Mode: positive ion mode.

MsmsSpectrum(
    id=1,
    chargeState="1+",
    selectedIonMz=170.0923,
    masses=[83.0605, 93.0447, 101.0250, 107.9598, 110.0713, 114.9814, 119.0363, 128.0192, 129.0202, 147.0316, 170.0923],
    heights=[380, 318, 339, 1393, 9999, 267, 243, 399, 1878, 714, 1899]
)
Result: Ion formula probably C7H12N3O2+. The call may need more than this one scan. Retention time: 0.6 min.
Peak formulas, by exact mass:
  110.0713: C5H8N3+ loss of C2H4O2
  170.0923: C7H12N3O2+ precursor
Candidates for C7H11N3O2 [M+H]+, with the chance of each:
  Histidine methyl ester, COC(=O)C(N)Cc1c[nH]cn1 16%
  something else 84%

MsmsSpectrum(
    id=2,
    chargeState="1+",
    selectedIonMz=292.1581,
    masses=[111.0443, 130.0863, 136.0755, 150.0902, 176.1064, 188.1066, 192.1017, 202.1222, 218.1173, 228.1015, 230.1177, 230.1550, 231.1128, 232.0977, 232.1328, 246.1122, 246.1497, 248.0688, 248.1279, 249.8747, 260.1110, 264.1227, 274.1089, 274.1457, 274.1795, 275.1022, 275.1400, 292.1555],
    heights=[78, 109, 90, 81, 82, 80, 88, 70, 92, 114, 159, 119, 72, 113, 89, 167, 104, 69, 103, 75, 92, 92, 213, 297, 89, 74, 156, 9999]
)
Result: Small ions: 130.0863 C6H12NO2+. Retention time: 1.9 min.

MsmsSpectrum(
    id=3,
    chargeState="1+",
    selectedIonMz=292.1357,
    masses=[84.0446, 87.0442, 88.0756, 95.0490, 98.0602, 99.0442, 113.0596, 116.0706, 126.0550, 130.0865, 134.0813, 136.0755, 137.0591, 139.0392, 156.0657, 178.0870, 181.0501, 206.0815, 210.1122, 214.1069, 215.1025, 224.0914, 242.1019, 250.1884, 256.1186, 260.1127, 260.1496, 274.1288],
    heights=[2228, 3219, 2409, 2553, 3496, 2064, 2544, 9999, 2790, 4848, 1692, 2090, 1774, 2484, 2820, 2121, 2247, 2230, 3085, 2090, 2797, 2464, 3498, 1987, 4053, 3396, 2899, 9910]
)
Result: Small ions: 134.0813 C5H12NO3+, 130.0865 C6H12NO2+, 126.0550 C6H8NO2+, 116.0706 C5H10NO2+, 99.0442 C5H7O2+, 98.0602 C5H8NO+, 88.0756 C4H10NO+, 87.0442 C4H7O2+, 84.0446 C4H6NO+. Retention time: 1.0 min.

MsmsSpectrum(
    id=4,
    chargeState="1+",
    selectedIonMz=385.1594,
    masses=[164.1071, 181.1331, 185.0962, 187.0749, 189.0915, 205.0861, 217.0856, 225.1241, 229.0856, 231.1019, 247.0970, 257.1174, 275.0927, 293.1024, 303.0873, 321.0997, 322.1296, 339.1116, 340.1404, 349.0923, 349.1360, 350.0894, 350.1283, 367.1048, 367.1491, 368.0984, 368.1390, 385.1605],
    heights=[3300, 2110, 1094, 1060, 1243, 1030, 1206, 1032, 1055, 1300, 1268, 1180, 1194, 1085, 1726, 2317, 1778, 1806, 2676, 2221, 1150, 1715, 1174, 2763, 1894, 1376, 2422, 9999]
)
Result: Ion formula probably C17H25N2O8+. Another ion of the same compound would help confirm this. Retention time: 2.2 min.
Peak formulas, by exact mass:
  164.1071: C10H14NO+
  181.1331: C10H17N2O+
  185.0962: C13H13O+
  187.0749: C12H11O2+
  189.0915: C12H13O2+
  205.0861: C12H13O3+
  217.0856: C13H13O3+
  225.1241: C11H17N2O3+
  229.0856: C14H13O3+
  231.1019: C14H15O3+
  247.0970: C14H15O4+
  257.1174: C16H17O3+
  275.0927: C15H15O5+
  293.1024: C15H17O6+ loss of C2H8N2O2
  303.0873: C16H15O6+ loss of CH10N2O2
  322.1296: C16H20NO6+ loss of CH5NO2
  340.1404: C16H22NO7+ loss of CH3NO
  367.1491: C17H23N2O7+ loss of H2O
  385.1605: C17H25N2O8+ precursor

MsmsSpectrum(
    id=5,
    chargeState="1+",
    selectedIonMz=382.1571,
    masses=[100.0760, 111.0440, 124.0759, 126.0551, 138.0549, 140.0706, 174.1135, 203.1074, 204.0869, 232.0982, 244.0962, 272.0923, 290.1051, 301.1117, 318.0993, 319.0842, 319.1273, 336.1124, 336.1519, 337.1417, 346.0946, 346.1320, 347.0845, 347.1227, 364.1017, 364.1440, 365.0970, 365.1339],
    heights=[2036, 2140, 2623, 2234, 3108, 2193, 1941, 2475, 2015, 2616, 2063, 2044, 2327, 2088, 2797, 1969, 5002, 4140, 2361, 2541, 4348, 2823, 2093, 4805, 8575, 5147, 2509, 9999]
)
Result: Losses from the precursor: CH2O2 to 336.1519. Small ions: 140.0706 C7H10NO2+, 126.0551 C6H8NO2+, 124.0759 C7H10NO+, 100.0760 C5H10NO+. Retention time: 2.0 min.

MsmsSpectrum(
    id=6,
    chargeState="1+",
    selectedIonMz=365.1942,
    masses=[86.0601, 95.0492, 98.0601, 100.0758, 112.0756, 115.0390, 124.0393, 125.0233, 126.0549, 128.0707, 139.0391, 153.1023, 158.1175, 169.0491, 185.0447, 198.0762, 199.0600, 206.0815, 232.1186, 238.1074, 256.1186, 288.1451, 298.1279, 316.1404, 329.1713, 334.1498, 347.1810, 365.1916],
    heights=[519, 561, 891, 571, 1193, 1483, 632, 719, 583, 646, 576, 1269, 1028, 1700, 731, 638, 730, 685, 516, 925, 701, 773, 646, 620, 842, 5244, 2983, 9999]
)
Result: Ion formula probably C15H29N2O8+. Retention time: 0.9 min.
Peak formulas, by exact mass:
  86.0601: C4H8NO+
  95.0492: C6H7O+
  98.0601: C5H8NO+
  100.0758: C5H10NO+
  112.0756: C6H10NO+
  115.0390: C5H7O3+
  124.0393: C6H6NO2+
  125.0233: C6H5O3+
  126.0549: C6H8NO2+
  128.0707: C6H10NO2+
  139.0391: C7H7O3+
  153.1023: C8H13N2O+
  158.1175: C8H16NO2+
  169.0491: C8H9O4+
  185.0447: C8H9O5+
  198.0762: C9H12NO4+
  199.0600: C9H11O5+
  232.1186: C10H18NO5+
  238.1074: C12H16NO4+
  256.1186: C12H18NO5+
  288.1451: C13H22NO6+ loss of C2H7NO2
  298.1279: C14H20NO6+ loss of CH9NO2
  316.1404: C14H22NO7+ loss of CH7NO
  329.1713: C15H25N2O6+ loss of 2 H2O
  334.1498: C14H24NO8+ loss of CH5N
  347.1810: C15H27N2O7+ loss of H2O
  365.1916: C15H29N2O8+ precursor

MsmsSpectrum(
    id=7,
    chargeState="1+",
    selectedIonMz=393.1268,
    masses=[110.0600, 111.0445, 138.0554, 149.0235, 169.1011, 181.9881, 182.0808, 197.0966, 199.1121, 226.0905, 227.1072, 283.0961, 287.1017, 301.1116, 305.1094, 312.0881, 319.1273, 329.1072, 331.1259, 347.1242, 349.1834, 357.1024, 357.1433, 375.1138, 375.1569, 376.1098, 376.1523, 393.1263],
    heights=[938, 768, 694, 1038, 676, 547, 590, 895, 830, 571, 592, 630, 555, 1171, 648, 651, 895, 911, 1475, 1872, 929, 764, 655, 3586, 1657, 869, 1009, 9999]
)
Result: Ion formula probably C16H22N2NaO8+. Another ion of the same compound would help confirm this. Retention time: 2.0 min.

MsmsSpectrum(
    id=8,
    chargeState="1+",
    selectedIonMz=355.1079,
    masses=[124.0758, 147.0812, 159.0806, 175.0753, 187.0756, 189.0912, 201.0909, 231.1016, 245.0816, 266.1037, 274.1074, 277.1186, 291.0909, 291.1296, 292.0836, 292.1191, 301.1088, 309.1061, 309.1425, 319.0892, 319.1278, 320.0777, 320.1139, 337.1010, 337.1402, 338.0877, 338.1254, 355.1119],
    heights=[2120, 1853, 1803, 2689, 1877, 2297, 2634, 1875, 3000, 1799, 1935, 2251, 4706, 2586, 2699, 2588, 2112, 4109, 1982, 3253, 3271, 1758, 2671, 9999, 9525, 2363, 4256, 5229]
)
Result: Losses from the precursor: CH2O2 + H2O to 291.0909. Small ions: 124.0758 C7H10NO+. Retention time: 2.0 min.

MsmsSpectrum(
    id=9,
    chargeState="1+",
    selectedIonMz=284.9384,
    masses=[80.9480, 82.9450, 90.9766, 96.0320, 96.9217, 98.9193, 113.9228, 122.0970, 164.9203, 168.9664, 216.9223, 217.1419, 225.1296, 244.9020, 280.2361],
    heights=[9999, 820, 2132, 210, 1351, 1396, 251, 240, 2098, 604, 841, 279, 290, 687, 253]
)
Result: Likely inorganic or metal-containing ion. Retention time: 0.6 min.

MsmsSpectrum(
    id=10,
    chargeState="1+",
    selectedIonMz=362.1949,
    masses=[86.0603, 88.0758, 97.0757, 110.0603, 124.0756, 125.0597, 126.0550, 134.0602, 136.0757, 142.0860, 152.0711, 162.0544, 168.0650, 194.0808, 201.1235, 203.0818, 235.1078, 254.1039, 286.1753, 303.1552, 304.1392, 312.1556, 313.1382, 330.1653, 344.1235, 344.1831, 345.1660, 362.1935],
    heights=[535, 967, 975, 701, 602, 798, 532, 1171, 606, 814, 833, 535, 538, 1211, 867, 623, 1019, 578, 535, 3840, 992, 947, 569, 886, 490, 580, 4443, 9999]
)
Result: Ion C15H28N3O7+, likely [M+H]+ of C15H27N3O7; structure open. Retention time: 1.0 min.
Peak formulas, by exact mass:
  86.0603: C4H8NO+
  88.0758: C4H10NO+
  97.0757: C5H9N2+
  110.0603: C6H8NO+
  124.0756: C7H10NO+
  125.0597: C7H9O2+
  126.0550: C6H8NO2+
  134.0602: C8H8NO+
  136.0757: C8H10NO+
  142.0860: C7H12NO2+
  152.0711: C8H10NO2+
  162.0544: C9H8NO2+
  168.0650: C8H10NO3+
  194.0808: C10H12NO3+
  201.1235: C9H17N2O3+
  235.1078: C12H15N2O3+
  286.1753: C13H24N3O4+ loss of C2H4O3
  303.1552: C13H23N2O6+ loss of C2H5NO
  304.1392: C13H22NO7+ loss of C2H6N2
  312.1556: C14H22N3O5+ loss of CH6O2
  313.1382: C14H21N2O6+ loss of CH7NO
  330.1653: C14H24N3O6+ loss of CH4O
  344.1831: C15H26N3O6+ loss of H2O
  345.1660: C15H25N2O7+ loss of NH3
  362.1935: C15H28N3O7+ precursor

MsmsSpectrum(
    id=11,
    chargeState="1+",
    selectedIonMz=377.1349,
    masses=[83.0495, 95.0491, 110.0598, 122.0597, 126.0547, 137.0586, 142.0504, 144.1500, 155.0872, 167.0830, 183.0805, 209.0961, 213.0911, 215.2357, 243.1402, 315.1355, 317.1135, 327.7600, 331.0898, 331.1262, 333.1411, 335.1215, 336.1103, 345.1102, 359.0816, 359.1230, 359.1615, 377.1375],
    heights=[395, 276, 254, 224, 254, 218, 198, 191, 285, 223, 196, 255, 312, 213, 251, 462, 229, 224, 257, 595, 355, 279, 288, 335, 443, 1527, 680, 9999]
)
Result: Losses from the precursor: CH4O to 345.1102, C2H4O2 to 317.1135. Small ions: 144.1500 C7H18N3+, 142.0504 C6H8NO3+, 83.0495 C5H7O+. Retention time: 2.1 min.

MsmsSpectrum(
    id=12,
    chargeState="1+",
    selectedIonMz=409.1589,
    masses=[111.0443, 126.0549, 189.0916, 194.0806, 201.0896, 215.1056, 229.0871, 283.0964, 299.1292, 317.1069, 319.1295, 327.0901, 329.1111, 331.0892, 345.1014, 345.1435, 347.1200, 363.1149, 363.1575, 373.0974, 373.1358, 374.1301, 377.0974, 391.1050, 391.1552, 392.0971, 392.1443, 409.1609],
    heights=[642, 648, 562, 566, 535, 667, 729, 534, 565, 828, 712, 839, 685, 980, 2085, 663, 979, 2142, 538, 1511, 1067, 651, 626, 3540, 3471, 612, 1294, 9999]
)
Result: Losses from the precursor: CH2O2 + H2O to 345.1435. Small ions: 111.0443 C6H7O2+. Retention time: 2.2 min.

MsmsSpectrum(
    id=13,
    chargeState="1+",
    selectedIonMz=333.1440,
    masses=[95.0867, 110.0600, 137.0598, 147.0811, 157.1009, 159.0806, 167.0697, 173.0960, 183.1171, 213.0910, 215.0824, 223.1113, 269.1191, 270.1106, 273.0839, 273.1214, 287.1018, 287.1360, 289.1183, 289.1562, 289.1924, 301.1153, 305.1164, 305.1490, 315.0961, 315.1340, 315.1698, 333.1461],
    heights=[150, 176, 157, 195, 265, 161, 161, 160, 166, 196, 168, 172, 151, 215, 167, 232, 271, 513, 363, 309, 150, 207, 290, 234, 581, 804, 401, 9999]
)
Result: Ion formula probably C17H21N2O5+. Retention time: 2.2 min.
Peak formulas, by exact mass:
  110.0600: C6H8NO+
  137.0598: C8H9O2+
  147.0811: C10H11O+
  157.1009: C12H13+
  159.0806: C11H11O+
  167.0697: C9H11O3+
  173.0960: C12H13O+
  183.1171: C14H15+
  213.0910: C14H13O2+
  215.0824: C12H11N2O2+
  223.1113: C16H15O+
  287.1018: C15H15N2O4+ loss of C2H6O
  289.1183: C15H17N2O4+ loss of C2H4O
  289.1562: C16H21N2O3+ loss of CO2
  305.1490: C16H21N2O4+ loss of CO
  315.1340: C17H19N2O4+ loss of H2O
  333.1461: C17H21N2O5+ precursor

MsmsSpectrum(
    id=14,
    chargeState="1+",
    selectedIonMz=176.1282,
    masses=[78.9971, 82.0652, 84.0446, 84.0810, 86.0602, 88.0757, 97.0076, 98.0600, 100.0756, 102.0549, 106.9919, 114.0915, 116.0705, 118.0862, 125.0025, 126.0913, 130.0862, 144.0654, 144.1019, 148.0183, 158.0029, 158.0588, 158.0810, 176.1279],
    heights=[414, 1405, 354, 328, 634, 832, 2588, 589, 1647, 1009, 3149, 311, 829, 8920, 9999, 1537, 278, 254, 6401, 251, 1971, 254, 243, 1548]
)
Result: Composition C8H18NO3+; not identified further. This scan alone may not settle the call. Retention time: 0.9 min.
Peak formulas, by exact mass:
  82.0652: C5H8N+ loss of C3H10O3
  86.0602: C4H8NO+ loss of C4H10O2
  88.0757: C4H10NO+ loss of C4H8O2
  98.0600: C5H8NO+ loss of C3H10O2
  100.0756: C5H10NO+ loss of C3H8O2
  102.0549: C4H8NO2+ loss of C4H10O
  116.0705: C5H10NO2+ loss of C3H8O
  118.0862: C5H12NO2+ loss of C3H6O
  126.0913: C7H12NO+ loss of CH6O2
  144.1019: C7H14NO2+ loss of CH4O
  176.1279: C8H18NO3+ precursor

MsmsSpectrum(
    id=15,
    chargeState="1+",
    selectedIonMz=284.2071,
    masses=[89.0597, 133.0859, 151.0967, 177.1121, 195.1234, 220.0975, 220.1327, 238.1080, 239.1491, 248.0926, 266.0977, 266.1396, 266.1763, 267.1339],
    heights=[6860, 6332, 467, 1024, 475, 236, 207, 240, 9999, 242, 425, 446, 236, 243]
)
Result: Tentatively 3,6,9,12,15-Pentaoxaheptadecan-1-ol, CCOCCOCCOCCOCCOCCO (C12H26O6, [M+NH4]+). Retention time: 2.2 min.
Peak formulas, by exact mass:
  89.0597: C4H9O2+
  133.0859: C6H13O3+
  151.0967: C6H15O4+
  195.1234: C8H19O5+ loss of C4H11NO
  239.1491: C10H23O6+ loss of C2H7N
Candidates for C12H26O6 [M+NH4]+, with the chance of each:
  3,6,9,12,15-Pentaoxaheptadecan-1-ol, CCOCCOCCOCCOCCOCCO 53%
  something else 47%

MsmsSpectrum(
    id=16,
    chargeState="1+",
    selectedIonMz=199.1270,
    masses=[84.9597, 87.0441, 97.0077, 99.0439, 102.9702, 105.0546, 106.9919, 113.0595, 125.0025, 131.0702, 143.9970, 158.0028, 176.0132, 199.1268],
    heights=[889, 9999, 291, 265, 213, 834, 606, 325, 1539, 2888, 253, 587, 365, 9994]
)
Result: Unassigned. Retention time: 0.7 min.

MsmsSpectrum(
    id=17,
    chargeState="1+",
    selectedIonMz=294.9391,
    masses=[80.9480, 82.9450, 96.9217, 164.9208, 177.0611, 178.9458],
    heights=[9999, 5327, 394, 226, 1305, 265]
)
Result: Likely inorganic or metal-containing ion. Retention time: 0.6 min.

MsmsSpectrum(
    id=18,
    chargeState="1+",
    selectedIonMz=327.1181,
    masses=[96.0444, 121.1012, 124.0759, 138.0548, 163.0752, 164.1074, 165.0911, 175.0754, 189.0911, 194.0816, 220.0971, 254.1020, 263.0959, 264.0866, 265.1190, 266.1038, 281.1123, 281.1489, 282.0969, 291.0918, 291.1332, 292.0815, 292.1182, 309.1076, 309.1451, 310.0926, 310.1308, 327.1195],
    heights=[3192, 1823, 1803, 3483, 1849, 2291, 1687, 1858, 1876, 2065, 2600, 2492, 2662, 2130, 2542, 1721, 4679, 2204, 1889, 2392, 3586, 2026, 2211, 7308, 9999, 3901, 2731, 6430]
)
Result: Composition C14H19N2O7+; not identified further. Retention time: 2.0 min.
Peak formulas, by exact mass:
  96.0444: C5H6NO+
  121.1012: C9H13+
  124.0759: C7H10NO+
  138.0548: C7H8NO2+
  163.0752: C10H11O2+
  164.1074: C10H14NO+
  165.0911: C10H13O2+
  175.0754: C11H11O2+
  189.0911: C12H13O2+
  194.0816: C10H12NO3+
  220.0971: C12H14NO3+
  254.1020: C12H16NO5+ loss of C2H3NO2
  264.0866: C13H14NO5+ loss of CH5NO2
  265.1190: C13H17N2O4+ loss of CH2O3
  266.1038: C13H16NO5+ loss of CH3NO2
  281.1123: C13H17N2O5+ loss of CH2O2
  282.0969: C13H16NO6+ loss of CH3NO
  292.0815: C14H14NO6+ loss of H2O + NH3
  309.1076: C14H17N2O6+ loss of H2O
  310.0926: C14H16NO7+ loss of NH3
  327.1195: C14H19N2O7+ precursor

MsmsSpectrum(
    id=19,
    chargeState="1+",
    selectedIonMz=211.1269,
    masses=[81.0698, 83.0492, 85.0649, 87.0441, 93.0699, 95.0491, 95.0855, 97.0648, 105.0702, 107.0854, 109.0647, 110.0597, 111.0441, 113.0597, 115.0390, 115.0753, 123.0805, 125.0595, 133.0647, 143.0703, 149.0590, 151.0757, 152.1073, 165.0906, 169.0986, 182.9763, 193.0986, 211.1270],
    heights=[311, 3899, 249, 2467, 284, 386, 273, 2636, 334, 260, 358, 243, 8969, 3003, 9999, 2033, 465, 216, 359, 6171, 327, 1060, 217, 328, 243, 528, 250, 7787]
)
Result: No confident match or formula. Retention time: 1.0 min.

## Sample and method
Source given for the study: environmental samples
MS platform: Q Exactive
Study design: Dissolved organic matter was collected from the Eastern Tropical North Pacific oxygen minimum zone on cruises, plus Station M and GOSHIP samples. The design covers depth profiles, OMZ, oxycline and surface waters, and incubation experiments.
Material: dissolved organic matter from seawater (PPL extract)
Extract: solid phase extraction (PPL), methanol
Method: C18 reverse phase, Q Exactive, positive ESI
Study: Lab ETNP 2017 and 2018
Tags: DOM, marine metabolomes
